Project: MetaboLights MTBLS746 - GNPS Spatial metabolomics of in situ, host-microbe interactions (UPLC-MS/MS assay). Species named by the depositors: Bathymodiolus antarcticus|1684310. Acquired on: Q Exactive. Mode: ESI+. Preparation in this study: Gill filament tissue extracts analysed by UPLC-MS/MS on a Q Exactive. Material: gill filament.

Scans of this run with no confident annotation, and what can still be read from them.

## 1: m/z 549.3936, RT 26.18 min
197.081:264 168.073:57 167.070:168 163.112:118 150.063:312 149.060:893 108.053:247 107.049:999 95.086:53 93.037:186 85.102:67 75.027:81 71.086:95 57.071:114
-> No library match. No confident formula. Small ions: 163.112 C11H15O+, 107.049 C7H7O+, 95.086 C7H11+, 85.102 C6H13+, 71.086 C5H11+.

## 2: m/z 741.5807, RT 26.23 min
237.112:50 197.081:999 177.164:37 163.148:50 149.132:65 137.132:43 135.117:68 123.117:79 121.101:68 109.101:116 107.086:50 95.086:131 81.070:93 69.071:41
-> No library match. Formula candidates: C50H77O4+ (score 0.64, explains 96%). The first would be C50H76O4 as [M+H]+. Under C50H77O4+: peaks explained: 237.112 C13H17O4+, 197.081 C10H13O4+, 163.148 C12H19+, 149.132 C11H17+, 137.132 C10H17+, 135.117 C10H15+, 123.117 C9H15+, 121.101 C9H13+, 109.101 C8H13+, 107.086 C8H11+, 95.086 C7H11+, 81.070 C6H9+, 69.071 C5H9+.

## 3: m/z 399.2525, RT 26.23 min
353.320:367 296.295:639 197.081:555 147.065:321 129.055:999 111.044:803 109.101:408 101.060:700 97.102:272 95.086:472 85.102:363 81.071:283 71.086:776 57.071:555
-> Tentative composition C25H35O4+. Estimated probability 0.84.
Fragment ions: 57.071 = C4H9+; 71.086 = C5H11+; 81.071 = C6H9+; 85.102 = C6H13+; 95.086 = C7H11+; 97.102 = C7H13+; 101.060 = C5H9O2+; 109.101 = C8H13+; 111.044 = C6H7O2+; 129.055 = C6H9O3+; 147.065 = C6H11O4+; 197.081 = C10H13O4+
Structure candidates, most likely first: manoalide, CC(=CCCC1=CCC(C2=CC(=O)OC2O)OC1O)CCC1=C(C)CCCC1(C)C as [M+H-H2O]+: 0.30; CC(=CCCC1=CCC2OC1OC1OC(=O)C=C21)CCC1=C(C)CCCC1(C)C as [M+H]+: 0.07; CC(C)=CCCC(C)=CCCC(C)=CCCC1=CCC2OC1OC1OC(=O)C=C21 as [M+H]+: 0.07; something else: 0.56

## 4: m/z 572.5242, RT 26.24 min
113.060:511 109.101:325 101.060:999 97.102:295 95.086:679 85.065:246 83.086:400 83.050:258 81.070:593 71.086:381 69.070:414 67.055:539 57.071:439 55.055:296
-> Tentative composition C34H70NO5+.
Fragment ions: 55.055 = C4H7+; 57.071 = C4H9+; 67.055 = C5H7+; 69.070 = C5H9+; 71.086 = C5H11+; 81.070 = C6H9+; 83.050 = C5H7O+; 83.086 = C6H11+; 85.065 = C5H9O+; 95.086 = C7H11+; 97.102 = C7H13+; 101.060 = C5H9O2+; 109.101 = C8H13+; 113.060 = C6H9O2+

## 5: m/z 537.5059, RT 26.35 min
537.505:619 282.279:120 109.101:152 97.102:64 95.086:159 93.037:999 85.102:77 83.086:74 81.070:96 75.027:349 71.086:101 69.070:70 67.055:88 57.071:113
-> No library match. Formula candidates: C35H69OS+ (score 0.48, explains 77%). Small ions: 109.101 C8H13+, 97.102 C7H13+, 95.086 C7H11+, 85.102 C6H13+, 83.086 C6H11+, 81.070 C6H9+, 71.086 C5H11+, 69.070 C5H9+, 67.055 C5H7+.

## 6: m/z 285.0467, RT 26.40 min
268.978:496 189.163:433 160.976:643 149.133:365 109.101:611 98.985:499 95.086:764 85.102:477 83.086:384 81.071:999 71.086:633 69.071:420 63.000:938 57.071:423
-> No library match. No confident formula. Small ions: 83.086 C6H11+, 81.071 C6H9+, 71.086 C5H11+.

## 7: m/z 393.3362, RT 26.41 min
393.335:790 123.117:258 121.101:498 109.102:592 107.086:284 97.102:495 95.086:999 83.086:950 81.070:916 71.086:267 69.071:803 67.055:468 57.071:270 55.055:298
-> Tentatively the lipid MG 22:2 (C25H46O4, [M+H-H2O]+). Estimated probability 0.91.
Fragment ions: 55.055 = C4H7+; 57.071 = C4H9+; 67.055 = C5H7+; 69.071 = C5H9+; 71.086 = C5H11+; 81.070 = C6H9+; 83.086 = C6H11+; 95.086 = C7H11+; 97.102 = C7H13+; 107.086 = C8H11+; 109.102 = C8H13+; 121.101 = C9H13+; 123.117 = C9H15+; 393.335 = C25H45O3+ precursor

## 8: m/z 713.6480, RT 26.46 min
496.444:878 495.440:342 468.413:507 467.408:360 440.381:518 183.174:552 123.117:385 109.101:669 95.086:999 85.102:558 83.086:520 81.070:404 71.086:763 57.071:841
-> Tentative composition C43H86NO6+.
